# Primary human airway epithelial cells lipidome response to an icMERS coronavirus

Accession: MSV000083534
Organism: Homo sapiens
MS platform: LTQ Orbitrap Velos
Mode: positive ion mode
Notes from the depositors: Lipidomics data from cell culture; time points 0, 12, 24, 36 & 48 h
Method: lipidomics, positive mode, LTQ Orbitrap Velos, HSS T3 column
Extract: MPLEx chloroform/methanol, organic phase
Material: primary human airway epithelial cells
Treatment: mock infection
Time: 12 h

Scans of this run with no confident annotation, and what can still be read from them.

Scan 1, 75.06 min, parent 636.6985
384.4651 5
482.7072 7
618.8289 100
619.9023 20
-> Best ion formula, uncertain: C43H90NO+.

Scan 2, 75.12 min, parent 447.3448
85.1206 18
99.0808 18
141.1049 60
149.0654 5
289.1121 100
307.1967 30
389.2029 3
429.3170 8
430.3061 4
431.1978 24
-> Best ion formula, uncertain: C28H47O4+. Much of the strong signal is not assigned to this ion.

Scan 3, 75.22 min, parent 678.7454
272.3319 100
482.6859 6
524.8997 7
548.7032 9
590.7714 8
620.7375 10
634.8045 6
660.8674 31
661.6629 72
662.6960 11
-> Reads as inorganic or metal-containing ion.

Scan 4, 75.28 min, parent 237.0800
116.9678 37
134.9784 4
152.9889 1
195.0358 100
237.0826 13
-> Probably not a sample metabolite as such: calcium adduct ion, CaC8H21O3S+.

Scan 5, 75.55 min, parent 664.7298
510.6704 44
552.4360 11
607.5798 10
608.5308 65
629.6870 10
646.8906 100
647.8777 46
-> Reads as inorganic or metal-containing ion. This scan alone may not settle the call.

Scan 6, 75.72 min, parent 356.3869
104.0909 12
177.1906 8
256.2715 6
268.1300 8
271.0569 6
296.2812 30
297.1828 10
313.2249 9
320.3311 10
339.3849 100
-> Best ion formula, uncertain: C23H50NO+.

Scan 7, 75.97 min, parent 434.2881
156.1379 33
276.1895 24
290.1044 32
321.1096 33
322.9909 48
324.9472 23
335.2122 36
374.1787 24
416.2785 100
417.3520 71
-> Best ion formula, uncertain: C25H40NO5+. Much of the strong signal is not assigned to this ion.

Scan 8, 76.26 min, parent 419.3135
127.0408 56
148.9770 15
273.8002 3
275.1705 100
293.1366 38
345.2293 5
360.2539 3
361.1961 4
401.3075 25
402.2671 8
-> Best ion formula, uncertain: C26H43O4+. Much of the strong signal is not assigned to this ion.

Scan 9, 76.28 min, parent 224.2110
98.0964 8 C6H12N+
100.1118 9 C6H14N+
125.1070 18 C7H13N2+ (loss of C6H13N)
164.1063 11
164.1430 100 C11H18N+ (loss of C2H8N2)
165.1380 11 C10H17N2+ (loss of C3H9N)
167.1536 26 C10H19N2+ (loss of C3H7N)
181.1693 9 C11H21N2+ (loss of C2H5N)
182.1534 63
207.1849 14 C13H23N2+ (loss of NH3)
-> Ion C13H26N3+, likely [M+H]+ of C13H25N3; structure open.
Structure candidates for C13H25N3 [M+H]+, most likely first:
CC(C)C1N2CC3(C)CN1CC(C)(C2)C3N (0.11)
something else (0.89)

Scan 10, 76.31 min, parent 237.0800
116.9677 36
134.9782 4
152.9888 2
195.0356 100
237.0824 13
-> Probably not a sample metabolite as such: calcium adduct ion, CaC8H21O3S+.

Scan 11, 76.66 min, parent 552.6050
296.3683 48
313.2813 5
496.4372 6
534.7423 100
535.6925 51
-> Best ion formula, uncertain: C37H78NO+.

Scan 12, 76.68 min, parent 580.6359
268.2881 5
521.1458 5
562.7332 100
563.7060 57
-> Reads as inorganic or metal-containing ion. This scan alone may not settle the call.

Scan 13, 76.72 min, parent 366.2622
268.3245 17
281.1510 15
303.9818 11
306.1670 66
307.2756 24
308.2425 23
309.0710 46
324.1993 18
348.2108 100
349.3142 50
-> Best ion formula, uncertain: C21H36NO4+. Much of the strong signal is not assigned to this ion.

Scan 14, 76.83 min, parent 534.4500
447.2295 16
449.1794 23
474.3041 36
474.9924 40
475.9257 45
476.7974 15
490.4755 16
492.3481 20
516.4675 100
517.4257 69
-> Best ion formula, uncertain: C33H60NO4+.

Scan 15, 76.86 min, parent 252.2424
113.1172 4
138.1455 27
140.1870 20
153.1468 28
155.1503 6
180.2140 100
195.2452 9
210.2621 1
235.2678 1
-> Ion formula C15H30N3+; adduct and structure open. This scan alone may not settle the call. Much of the strong signal is not assigned to this ion.

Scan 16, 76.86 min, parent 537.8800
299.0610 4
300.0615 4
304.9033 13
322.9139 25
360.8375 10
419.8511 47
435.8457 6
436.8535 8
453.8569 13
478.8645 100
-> Reads as inorganic or metal-containing ion.

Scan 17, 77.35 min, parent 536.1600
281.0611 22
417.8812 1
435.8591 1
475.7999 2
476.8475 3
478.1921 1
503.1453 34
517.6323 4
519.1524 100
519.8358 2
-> Reads as siloxane background ion. This scan alone may not settle the call.

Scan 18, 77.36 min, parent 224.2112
100.1119 11 C6H14N+
125.1070 23 C7H13N2+ (loss of C6H13N)
138.1272 9 C9H16N+ (loss of C4H10N2)
164.1065 11
164.1430 100 C11H18N+ (loss of C2H8N2)
165.1385 11 C10H17N2+ (loss of C3H9N)
167.1538 32 C10H19N2+ (loss of C3H7N)
181.1695 11 C11H21N2+ (loss of C2H5N)
182.1535 68
207.1854 15 C13H23N2+ (loss of NH3)
-> Ion C13H26N3+, likely [M+H]+ of C13H25N3; structure open.
Structure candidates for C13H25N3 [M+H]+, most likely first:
CC(C)C1N2CC3(C)CN1CC(C)(C2)C3N (0.11)
something else (0.89)

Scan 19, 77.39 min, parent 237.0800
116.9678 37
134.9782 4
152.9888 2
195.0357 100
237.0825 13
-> Probably not a sample metabolite as such: calcium adduct ion, CaC8H21O3S+.

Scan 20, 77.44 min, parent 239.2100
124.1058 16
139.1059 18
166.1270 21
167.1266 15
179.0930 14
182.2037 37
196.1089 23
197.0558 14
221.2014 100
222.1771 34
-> Ion formula C14H27N2O+; adduct and structure open. This scan alone may not settle the call. Much of the strong signal is not assigned to this ion.

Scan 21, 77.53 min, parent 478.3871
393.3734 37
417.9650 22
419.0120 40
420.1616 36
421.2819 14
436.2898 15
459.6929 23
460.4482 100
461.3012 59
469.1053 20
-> Best ion formula, uncertain: C29H52NO4+. Much of the strong signal is not assigned to this ion.

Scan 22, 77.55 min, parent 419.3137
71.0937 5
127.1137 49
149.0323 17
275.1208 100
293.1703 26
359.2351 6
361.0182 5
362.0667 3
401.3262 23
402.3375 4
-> Best ion formula, uncertain: C26H43O4+. This scan alone may not settle the call. Much of the strong signal is not assigned to this ion.

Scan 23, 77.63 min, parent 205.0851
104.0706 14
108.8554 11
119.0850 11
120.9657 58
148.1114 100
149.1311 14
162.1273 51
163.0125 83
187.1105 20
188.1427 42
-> Best ion formula, uncertain: C12H13O3+. This spectrum alone may not be enough to confirm it.

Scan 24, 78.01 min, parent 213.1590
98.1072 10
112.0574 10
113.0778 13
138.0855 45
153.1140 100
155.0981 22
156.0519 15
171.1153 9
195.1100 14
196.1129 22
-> Best ion formula, uncertain: C11H21N2O2+. Much of the strong signal is not assigned to this ion.

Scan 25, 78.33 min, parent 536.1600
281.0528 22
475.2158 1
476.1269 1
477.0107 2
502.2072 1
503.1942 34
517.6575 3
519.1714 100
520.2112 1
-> Reads as siloxane background ion. This scan alone may not settle the call.

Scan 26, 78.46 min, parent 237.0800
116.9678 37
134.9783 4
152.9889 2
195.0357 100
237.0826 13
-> Probably not a sample metabolite as such: calcium adduct ion, CaC8H21O3S+.

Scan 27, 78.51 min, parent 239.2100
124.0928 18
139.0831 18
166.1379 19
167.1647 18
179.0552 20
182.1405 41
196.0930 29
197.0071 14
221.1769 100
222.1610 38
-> Best ion formula, uncertain: C14H27N2O+. This scan alone may not settle the call. Much of the strong signal is not assigned to this ion.

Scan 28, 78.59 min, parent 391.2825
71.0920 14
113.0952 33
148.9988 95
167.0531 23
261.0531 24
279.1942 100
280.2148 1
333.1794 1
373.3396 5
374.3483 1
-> Best ion formula, uncertain: C24H39O4+. Much of the strong signal is not assigned to this ion.

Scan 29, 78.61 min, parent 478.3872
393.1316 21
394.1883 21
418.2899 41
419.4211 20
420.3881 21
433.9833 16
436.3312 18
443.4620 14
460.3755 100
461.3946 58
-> Best ion formula, uncertain: C29H52NO4+.

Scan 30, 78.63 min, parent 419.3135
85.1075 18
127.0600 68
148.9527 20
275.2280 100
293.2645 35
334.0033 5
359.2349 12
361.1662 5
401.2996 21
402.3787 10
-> Best ion formula, uncertain: C26H43O4+. This scan alone may not settle the call. Much of the strong signal is not assigned to this ion.

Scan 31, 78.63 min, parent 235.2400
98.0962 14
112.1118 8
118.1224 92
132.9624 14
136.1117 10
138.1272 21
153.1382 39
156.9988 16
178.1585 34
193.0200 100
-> The ion at 118.1224 would be the monomer if this is a proton-bound dimer.

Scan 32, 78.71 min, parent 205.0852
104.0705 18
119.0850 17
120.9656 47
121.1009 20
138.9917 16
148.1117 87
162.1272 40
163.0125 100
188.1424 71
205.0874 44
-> Neutral losses: C3H2O3 to 119.0850. Low-mass fragments fit 121.1009 C9H13+, 119.0850 C9H11+.

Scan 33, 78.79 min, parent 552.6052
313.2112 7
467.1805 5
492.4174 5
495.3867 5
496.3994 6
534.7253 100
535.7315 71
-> Best ion formula, uncertain: C37H78NO+. This scan alone may not settle the call.

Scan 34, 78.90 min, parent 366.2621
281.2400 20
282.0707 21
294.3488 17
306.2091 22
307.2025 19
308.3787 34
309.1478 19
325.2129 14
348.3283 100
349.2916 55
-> Best ion formula, uncertain: C21H36NO4+. Much of the strong signal is not assigned to this ion.
